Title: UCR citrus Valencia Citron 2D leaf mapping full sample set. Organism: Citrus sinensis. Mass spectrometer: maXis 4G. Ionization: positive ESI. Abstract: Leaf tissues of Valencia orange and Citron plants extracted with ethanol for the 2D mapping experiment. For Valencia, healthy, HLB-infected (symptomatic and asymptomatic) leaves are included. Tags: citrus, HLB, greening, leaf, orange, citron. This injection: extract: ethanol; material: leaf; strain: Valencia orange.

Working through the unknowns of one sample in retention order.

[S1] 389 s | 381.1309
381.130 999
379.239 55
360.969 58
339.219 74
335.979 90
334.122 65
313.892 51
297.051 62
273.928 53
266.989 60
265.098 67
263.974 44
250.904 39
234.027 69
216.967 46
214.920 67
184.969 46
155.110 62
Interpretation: Ion formula probably C20H22NaO6+.

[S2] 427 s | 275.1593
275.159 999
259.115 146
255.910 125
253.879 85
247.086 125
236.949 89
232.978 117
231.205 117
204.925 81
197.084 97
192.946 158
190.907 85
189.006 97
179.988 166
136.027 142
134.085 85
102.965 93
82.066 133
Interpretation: Ion formula probably C15H24NaO3+. Another ion of the same compound would help confirm this.

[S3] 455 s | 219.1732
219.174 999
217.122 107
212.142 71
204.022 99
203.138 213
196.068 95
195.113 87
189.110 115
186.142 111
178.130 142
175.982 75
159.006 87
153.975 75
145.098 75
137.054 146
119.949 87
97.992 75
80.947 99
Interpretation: Ion formula probably C15H23O+. A better scan would help confirm this.

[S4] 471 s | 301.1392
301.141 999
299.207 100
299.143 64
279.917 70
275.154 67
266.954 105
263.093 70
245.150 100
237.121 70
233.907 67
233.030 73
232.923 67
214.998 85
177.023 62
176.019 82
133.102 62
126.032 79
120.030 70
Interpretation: Ion formula probably C16H22NaO4+. A better scan would help confirm this.

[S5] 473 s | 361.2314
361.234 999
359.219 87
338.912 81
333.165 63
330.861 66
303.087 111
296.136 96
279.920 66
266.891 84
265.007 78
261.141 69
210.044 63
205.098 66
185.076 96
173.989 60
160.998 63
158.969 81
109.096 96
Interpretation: Ion formula probably C20H34NaO4+. A better scan would help confirm this.

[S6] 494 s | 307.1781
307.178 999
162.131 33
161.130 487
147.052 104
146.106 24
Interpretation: Ion formula C20H23N2O+; adduct and structure open. A better scan would help confirm this.

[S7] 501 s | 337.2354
337.239 92 [precursor]
331.219 103
319.230 137
292.195 149
291.195 999 [C18H27O3+]
275.175 95
273.188 179
225.880 84
223.133 164 [C13H19O3+]
203.134 103
161.995 99
137.095 84 [C9H13O+]
129.084 95
121.099 175
107.047 141
97.100 347 [C7H13+]
80.945 107
79.055 99 [C6H7+]
Interpretation: Ion formula C20H33O4+; adduct and structure open. A better scan would help confirm this.

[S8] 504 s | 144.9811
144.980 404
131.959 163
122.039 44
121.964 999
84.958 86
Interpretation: Reads as inorganic or metal-containing ion.

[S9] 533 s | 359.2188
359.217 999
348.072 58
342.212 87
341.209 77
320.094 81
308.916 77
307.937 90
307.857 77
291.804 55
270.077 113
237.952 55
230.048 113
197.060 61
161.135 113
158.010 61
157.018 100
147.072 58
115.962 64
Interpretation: Ion formula C20H32NaO4+; adduct and structure open. A better scan would help confirm this.

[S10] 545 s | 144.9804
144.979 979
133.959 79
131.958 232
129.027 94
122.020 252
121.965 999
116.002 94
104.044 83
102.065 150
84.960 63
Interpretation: Reads as inorganic or metal-containing ion.

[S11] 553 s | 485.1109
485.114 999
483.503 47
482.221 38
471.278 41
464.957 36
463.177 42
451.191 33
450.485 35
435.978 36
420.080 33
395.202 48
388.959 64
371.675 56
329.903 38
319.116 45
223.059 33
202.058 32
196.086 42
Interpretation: Ion formula probably C23H21F3N2NaO3S+. Another ion of the same compound would help confirm this.

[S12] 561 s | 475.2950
475.299 822 [precursor]
461.247 110
450.247 94
420.233 207
419.235 978 [C24H36O4P+]
415.227 79
391.846 88
372.147 76
364.173 149
363.173 999 [C20H28O4P+]
315.061 82
307.114 329
303.104 85
257.207 73
251.049 399
191.033 113
177.048 88
76.970 94
Interpretation: [M+H]+ of C28H43O4P; best candidate, uncertain: bis(2,4-ditert-butylphenyl) hydrogen phosphate, CC(C)(C)c1ccc(OP(=O)(O)Oc2ccc(C(C)(C)C)cc2C(C)(C)C)c(C(C)(C)C)c1. A better scan would help confirm this.
Ranked candidates for C28H43O4P [M+H]+: bis(2,4-ditert-butylphenyl) hydrogen phosphate, CC(C)(C)c1ccc(OP(=O)(O)Oc2ccc(C(C)(C)C)cc2C(C)(C)C)c(C(C)(C)C)c1 (53%); bis(3,5-ditert-butylphenyl) hydrogen phosphate, CC(C)(C)c1cc(OP(=O)(O)Oc2cc(C(C)(C)C)cc(C(C)(C)C)c2)cc(C(C)(C)C)c1 (3%); something else (44%)

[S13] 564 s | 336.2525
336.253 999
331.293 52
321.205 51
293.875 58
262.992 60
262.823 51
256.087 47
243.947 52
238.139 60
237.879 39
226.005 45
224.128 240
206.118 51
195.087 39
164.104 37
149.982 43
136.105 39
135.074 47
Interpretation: Ion formula probably C20H34NO3+.

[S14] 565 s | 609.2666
609.270 999 [precursor]
592.257 56
591.258 63 [C35H35N4O5+]
566.223 38 [C33H32N3O6+]
559.237 85 [C34H31N4O4+]
550.258 43
503.247 41 [C32H31N4O2+]
500.211 32
480.957 31
476.211 56 [C34H26N3+]
475.209 110
461.186 45 [C30H25N2O3+]
459.169 37 [C30H23N2O3+]
449.223 37 [C30H29N2O2+]
447.166 30
422.238 48
419.212 40 [C29H27N2O+]
388.084 34
Interpretation: Ion formula probably C35H37N4O6+. A better scan would help confirm this.

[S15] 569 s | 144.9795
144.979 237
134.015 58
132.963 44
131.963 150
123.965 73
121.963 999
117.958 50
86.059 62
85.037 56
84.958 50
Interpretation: Reads as inorganic or metal-containing ion.

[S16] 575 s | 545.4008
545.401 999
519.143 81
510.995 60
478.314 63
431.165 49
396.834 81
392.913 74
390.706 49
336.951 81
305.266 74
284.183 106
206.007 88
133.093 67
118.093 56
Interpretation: Ion formula C28H58NaO8+; adduct and structure open. Another ion of the same compound would help confirm this.

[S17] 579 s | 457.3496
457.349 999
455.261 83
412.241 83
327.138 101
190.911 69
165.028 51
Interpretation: Ion formula C24H50NaO6+; adduct and structure open. Another ion of the same compound would help confirm this.

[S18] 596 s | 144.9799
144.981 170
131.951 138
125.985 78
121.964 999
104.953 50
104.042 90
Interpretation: Reads as inorganic or metal-containing ion. A better scan would help confirm this.

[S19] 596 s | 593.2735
593.274 999 [precursor]
591.259 111
536.553 27
534.246 99
533.250 145 [C33H33N4O3+]
506.226 28
505.225 28 [C31H29N4O3+]
475.247 33
461.230 47
460.220 57 [C27H30N3O4+]
447.207 58 [C30H27N2O2+]
445.205 42
444.193 41
432.196 27 [C30H26NO2+]
431.192 36 [C26H27N2O4+]
423.306 27
419.211 31 [C29H27N2O+]
403.175 26 [C23H23N4O3+]
Interpretation: Ion formula probably C35H37N4O5+. A better scan would help confirm this.

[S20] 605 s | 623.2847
623.287 999 [precursor]
606.673 32
605.278 66 [C36H37N4O5+]
599.393 29
577.237 29
560.228 30
559.238 95
551.261 64 [C33H35N4O4+]
550.255 31 [C35H36NO5+]
533.248 39
532.237 72
489.220 29
477.226 90
476.218 41
475.214 32
461.211 29 [C32H29O3+]
445.249 29
407.223 43
Interpretation: Ion formula probably C36H39N4O6+.

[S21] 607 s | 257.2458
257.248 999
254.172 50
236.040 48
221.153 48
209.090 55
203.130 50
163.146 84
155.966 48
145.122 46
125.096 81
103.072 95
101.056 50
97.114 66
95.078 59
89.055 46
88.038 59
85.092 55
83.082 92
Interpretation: Ion formula C16H33O2+; adduct and structure open. A better scan would help confirm this.

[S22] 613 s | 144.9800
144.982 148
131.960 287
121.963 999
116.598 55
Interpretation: Reads as inorganic or metal-containing ion. A better scan would help confirm this.

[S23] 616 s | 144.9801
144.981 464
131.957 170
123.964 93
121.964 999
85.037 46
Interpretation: Reads as inorganic or metal-containing ion.

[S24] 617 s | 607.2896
607.291 999 [precursor]
536.272 26
535.269 61 [C33H35N4O3+]
534.258 21
533.253 117 [C33H33N4O3+]
519.241 18 [C32H31N4O3+]
505.223 15 [C31H29N4O3+]
461.234 30 [C30H29N4O+]
460.229 24 [C32H30NO2+]
447.215 90
446.203 19 [C26H28N3O4+]
434.254 17
433.227 19 [C30H29N2O+]
433.199 18
432.199 17
431.187 30
419.223 16
419.182 18
Interpretation: Ion formula probably C36H39N4O5+. A better scan would help confirm this.
Ranked candidates for C36H38N4O5 [M+H]+: C=CC1=C(C)C2=NC1=CC1=NC(=CC3=NC(=Cc4[nH]c(c(=C(C)O)c4C)=C2)C(C)=C3CCC(=O)OC)C(CCC(=O)OC)=C1C (13%); C=CC1=C(C)C2=NC1=Cc1[nH]c(c(=C(C)O)c1C)=CC1=NC(=CC3=NC(=C2)C(C)=C3CCC(=O)OC)C(CCC(=O)OC)=C1C (12%); C=Cc1c(C)c2cc3[nH]c(c(C)c3C=C)c(=O)c3nc(cc4[nH]c(cc1[nH]2)c(C)c4CCC(=O)OC)C(CCC(=O)OC)=C3C (7%); C=Cc1c(C)c2cc3nc(cc4[nH]c(cc5nc(cc1[nH]2)C1(C)OC51C=C)c(C)c4CCC(=O)OC)C(CCC(=O)OC)=C3C (6%); C=CC1=C(C)C2=NC1=CC1=C(O)C(C)(C=C)C(=CC3=NC(=CC4=NC(=C2)C(C)=C4CCC(=O)OC)C(CCC(=O)OC)=C3C)N1 (4%); something else (58%)

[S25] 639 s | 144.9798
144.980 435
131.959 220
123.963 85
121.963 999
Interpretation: Reads as inorganic or metal-containing ion.
